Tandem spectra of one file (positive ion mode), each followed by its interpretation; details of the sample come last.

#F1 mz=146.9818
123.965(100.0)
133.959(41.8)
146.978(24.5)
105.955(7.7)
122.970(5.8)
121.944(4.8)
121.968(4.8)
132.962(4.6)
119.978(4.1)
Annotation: Likely inorganic or metal-containing ion. RT = 10.5 min

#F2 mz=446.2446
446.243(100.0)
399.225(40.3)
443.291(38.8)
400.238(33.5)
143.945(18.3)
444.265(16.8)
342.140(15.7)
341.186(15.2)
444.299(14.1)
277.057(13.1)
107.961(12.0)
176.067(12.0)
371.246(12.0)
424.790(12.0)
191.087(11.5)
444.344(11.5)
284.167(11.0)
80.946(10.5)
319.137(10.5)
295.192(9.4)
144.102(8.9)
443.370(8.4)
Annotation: Neutral losses: CH2O2 to 400.238. By mass alone: 144.102 C7H14NO2+. No formula scored well. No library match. RT = 10.5 min

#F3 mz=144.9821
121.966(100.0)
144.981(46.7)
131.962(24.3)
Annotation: Likely inorganic or metal-containing ion. RT = 10.5 min

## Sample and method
Organism or sample type: Homo sapiens
Acquired on: maXis
Preparation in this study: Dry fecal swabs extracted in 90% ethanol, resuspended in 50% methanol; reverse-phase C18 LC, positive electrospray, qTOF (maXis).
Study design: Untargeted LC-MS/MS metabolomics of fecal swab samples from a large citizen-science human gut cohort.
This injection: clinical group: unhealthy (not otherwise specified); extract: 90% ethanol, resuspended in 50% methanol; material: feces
Dataset: AmericanGut3K dataset
MassIVE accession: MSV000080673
